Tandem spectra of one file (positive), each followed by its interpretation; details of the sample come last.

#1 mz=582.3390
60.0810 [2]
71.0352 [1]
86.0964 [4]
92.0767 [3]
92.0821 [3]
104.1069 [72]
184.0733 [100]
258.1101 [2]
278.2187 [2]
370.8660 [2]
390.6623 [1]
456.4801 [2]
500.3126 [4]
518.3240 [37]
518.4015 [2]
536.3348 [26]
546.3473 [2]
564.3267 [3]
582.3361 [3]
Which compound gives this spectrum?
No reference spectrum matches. No formula scored well. Neutral losses: CH2O2 to 536.3348, CH2O2 + H2O to 518.3240. Fragments with one fitting formula: 104.1069 C5H14NO+. tR 778 s.

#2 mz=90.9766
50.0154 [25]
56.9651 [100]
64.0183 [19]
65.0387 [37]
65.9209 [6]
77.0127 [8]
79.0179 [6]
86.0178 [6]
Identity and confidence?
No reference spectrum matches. No formula scored well. tR 768 s.

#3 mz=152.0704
61.9937 [2]
62.0252 [2]
62.0891 [2]
62.9826 [2]
70.0623 [2]
85.9819 [2]
107.9597 [3]
110.0600 [65] [C6H8NO+ (C2H2O lost)]
124.0755 [4] [C7H10NO+ (CO lost)]
124.0887 [3]
129.0210 [4]
152.0707 [100] [C8H10NO2+ precursor]
What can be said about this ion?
Likely Acetaminophen, CC(=O)Nc1ccc(O)cc1 (C8H9NO2, [M+H]+). This scan alone may not settle the call. Confidence 0.72. tR 766 s.
Chance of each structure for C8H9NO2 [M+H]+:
Acetaminophen, CC(=O)Nc1ccc(O)cc1, p=0.72
none of these, p=0.28

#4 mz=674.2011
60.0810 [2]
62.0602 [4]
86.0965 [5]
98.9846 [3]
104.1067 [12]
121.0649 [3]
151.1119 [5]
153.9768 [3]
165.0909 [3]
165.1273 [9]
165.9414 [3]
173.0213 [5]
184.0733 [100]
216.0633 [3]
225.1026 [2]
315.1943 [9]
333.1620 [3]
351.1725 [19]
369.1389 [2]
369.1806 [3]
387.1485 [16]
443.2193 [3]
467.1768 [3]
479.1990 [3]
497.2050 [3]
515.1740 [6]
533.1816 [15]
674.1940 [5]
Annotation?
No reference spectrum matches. No formula scored well. Neutral losses: C2H8NO4P to 533.1816. Fragments with one fitting formula: 165.1273 C11H17O+, 104.1067 C5H14NO+, 86.0965 C5H12N+. tR 783 s.

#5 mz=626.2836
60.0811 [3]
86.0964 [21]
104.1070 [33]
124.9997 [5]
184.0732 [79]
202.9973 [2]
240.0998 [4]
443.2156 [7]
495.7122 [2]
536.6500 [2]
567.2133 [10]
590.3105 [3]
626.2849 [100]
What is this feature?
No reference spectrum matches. Candidate ion formulas, none certain: C32H46NNaO8P+ (score 0.08, explains 87%). Fragments with one fitting formula: 104.1070 C5H14NO+, 86.0964 C5H12N+. tR 777 s.

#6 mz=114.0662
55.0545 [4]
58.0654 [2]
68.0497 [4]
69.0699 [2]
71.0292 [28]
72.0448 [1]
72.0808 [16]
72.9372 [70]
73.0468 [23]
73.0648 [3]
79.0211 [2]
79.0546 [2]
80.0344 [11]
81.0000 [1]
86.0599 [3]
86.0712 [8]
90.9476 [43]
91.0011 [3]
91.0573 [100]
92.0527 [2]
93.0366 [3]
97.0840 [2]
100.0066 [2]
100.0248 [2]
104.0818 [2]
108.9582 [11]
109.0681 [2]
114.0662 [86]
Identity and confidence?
Ion formula probably C4H8N3O+. The call may need more than this one scan. Some main peaks are unassigned, so the spectrum may be mixed. tR 773 s.

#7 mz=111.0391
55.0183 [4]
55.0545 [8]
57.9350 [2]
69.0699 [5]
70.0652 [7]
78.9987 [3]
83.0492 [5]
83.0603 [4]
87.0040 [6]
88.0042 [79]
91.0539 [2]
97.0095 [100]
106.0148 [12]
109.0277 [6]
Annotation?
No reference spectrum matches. No formula scored well. tR 785 s.

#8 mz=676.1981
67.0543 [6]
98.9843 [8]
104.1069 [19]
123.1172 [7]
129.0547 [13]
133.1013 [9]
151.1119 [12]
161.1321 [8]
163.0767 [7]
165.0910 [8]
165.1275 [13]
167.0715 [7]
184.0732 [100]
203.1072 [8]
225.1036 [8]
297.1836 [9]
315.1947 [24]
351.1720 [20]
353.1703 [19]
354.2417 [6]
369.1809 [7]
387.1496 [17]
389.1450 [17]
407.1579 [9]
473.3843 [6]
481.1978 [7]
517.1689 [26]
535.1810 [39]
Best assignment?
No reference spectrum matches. Candidate ion formulas, none certain: C30H34N3O15+ (score 0.31, explains 93%). Neutral losses: C2H8NO4P to 535.1810. Fragments with one fitting formula: 165.1275 C11H17O+, 165.0910 C10H13O2+, 161.1321 C12H17+, 151.1119 C10H15O+, 133.1013 C10H13+, 129.0547 C6H9O3+, 123.1172 C9H15+, 104.1069 C5H14NO+, 67.0543 C5H7+. tR 765 s.

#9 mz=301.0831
55.0546 [4] [C4H7+]
88.9789 [7] [C3H2ClO+]
125.0959 [4] [C8H13O+]
135.0440 [4] [C8H7O2+]
149.0963 [6] [C10H13O+]
165.0548 [7] [C9H9O3+]
175.1111 [5] [C12H15O+]
191.0335 [14]
191.1066 [4]
195.1013 [22] [C11H15O3+]
199.0156 [100] [C9H8ClO3+]
201.0912 [7] [C13H13O2+ (CH5ClO3 lost)]
211.0605 [5] [C10H11O5+ (C4H7Cl lost)]
219.1017 [6] [C13H15O3+ (CH3ClO2 lost)]
221.1161 [11]
223.0962 [7] [C12H15O4+ (C2H3ClO lost)]
227.0109 [6] [C10H8ClO4+ (C4H10O lost)]
227.0833 [11] [C12H16ClO2+ (C2H2O3 lost)]
229.0858 [5] [C14H13O3+ (H5ClO2 lost)]
245.0210 [53] [C10H10ClO5+ (C4H8 lost)]
247.0964 [35] [C14H15O4+ (H3ClO lost)]
255.0793 [13]
257.0925 [4]
259.0731 [4]
265.1065 [17] [C14H17O5+ (HCl lost)]
283.0736 [31] [C14H16ClO4+ (H2O lost)]
283.2024 [3]
301.0831 [10] [C14H18ClO5+ precursor]
Which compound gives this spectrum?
Ion C14H18ClO5+, likely [M+H]+ of C14H17ClO5; structure open. Confidence 0.85. tR 772 s.

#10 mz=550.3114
61.0712 [1]
86.0965 [15] [C5H12N+]
104.1070 [80] [C5H14NO+]
146.9810 [2]
184.0734 [6]
272.0034 [1]
311.2191 [2]
367.2450 [12] [C19H36NaO5+]
447.2136 [2]
491.1630 [2]
491.2378 [100] [C21H41NaO9P+ (C3H9N lost)]
491.3112 [3]
Which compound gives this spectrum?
Tentatively the lipid LPC 16:0;O2 (C24H50NO9P, [M+Na]+). Confidence 0.86. tR 785 s.

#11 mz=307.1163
71.0492 [13] [C4H7O+]
95.0490 [8] [C6H7O+]
113.0597 [75] [C6H9O2+]
141.0911 [64] [C8H13O2+]
149.0236 [14] [C8H5O3+]
184.0730 [14] [C9H12O4+•]
211.9880 [7]
263.1254 [13] [C13H20NaO4+ (CO2 lost)]
266.1724 [100]
275.1008 [7]
289.1039 [14] [C14H18NaO5+ (H2O lost)]
307.1144 [43] [C14H20NaO6+ precursor]
Annotation?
Ion formula probably C14H20NaO6+. Confidence 0.52. tR 784 s.

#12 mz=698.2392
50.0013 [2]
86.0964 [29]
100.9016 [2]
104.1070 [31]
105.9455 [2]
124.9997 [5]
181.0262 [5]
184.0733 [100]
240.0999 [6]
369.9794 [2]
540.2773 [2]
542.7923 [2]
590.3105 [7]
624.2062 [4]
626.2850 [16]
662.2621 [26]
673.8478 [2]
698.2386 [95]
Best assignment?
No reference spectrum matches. No formula scored well. Neutral losses: HCl to 662.2621. Fragments with one fitting formula: 104.1070 C5H14NO+, 86.0964 C5H12N+. tR 778 s.

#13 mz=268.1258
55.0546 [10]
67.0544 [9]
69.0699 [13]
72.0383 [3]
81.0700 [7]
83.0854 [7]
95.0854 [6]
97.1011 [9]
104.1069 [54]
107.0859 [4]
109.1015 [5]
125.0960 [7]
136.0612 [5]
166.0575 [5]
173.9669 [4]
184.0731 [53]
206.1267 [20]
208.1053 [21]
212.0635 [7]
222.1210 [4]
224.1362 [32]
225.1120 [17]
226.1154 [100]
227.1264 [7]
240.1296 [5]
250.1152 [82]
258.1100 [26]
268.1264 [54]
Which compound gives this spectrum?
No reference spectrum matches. Candidate ion formulas, none certain: C10H19N3NaO4+ (score 0.09, explains 77%). Neutral losses: H2O to 250.1152, C2H2O to 226.1154, CO2 to 224.1362, C2H4O2 to 208.1053. Fragments with one fitting formula: 136.0612 C5H6N5+, 104.1069 C5H14NO+, 83.0854 C6H11+, 81.0700 C6H9+, 69.0699 C5H9+, 67.0544 C5H7+, 55.0546 C4H7+. tR 785 s.

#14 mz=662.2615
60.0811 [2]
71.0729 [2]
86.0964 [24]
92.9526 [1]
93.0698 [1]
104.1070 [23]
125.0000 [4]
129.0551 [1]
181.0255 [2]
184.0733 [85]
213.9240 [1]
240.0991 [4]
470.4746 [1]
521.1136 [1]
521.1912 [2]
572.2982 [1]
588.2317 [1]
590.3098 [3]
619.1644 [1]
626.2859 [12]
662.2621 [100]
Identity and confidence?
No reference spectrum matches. No formula scored well. Neutral losses: HCl to 626.2859. Fragments with one fitting formula: 104.1070 C5H14NO+, 86.0964 C5H12N+. tR 771 s.

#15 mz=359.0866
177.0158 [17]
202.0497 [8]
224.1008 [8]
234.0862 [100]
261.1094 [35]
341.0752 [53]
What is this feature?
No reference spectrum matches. Candidate ion formulas, none certain: C13H21NaO8P+ (score 0.11, explains 82%). Neutral losses: H2O to 341.0752, H3PO4 to 261.1094. tR 773 s.

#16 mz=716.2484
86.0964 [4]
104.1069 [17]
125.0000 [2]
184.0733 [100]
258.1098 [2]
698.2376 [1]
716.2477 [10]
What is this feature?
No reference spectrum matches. Candidate ion formulas, none certain: C42H38NO10+ (score 0.87, explains 94%). If right, neutral C42H37NO10, [M+H]+. Under C42H38NO10+: peaks explained: 104.1069 C5H14NO+, 86.0964 C5H12N+. tR 765 s.

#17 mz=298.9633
138.9333 [2]
199.0151 [3]
220.9771 [8] [C8H7Cl2O3+ (C2H3ClO lost)]
227.0087 [3]
237.9349 [16] [C8H5Cl3O2+•]
238.9427 [38] [C8H6Cl3O2+ (C2H4O2 lost)]
252.9582 [100] [C9H8Cl3O2+ (CH2O2 lost)]
280.9536 [4]
What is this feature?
Ion formula probably C10H10Cl3O4+. Confidence 0.51. tR 782 s.

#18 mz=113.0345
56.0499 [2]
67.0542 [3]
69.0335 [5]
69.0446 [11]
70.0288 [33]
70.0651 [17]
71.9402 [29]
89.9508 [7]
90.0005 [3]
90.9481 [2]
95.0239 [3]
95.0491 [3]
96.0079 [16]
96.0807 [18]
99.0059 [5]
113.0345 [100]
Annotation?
Tentatively Uracil, O=c1cc[nH]c(=O)[nH]1 (C4H4N2O2, [M+H]+). tR 776 s.

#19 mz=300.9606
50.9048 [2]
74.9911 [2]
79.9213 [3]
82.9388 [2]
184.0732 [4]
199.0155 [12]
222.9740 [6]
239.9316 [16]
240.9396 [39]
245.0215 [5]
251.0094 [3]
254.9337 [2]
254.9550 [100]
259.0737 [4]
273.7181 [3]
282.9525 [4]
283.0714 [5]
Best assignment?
Reads as inorganic or metal-containing ion. Confidence 0.65. tR 781 s.

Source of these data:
Species: Homo sapiens
Sample: material: serum (reference material SRM 971); method: LC-MS/MS positive, data-dependent MS2 setting IE1
Title: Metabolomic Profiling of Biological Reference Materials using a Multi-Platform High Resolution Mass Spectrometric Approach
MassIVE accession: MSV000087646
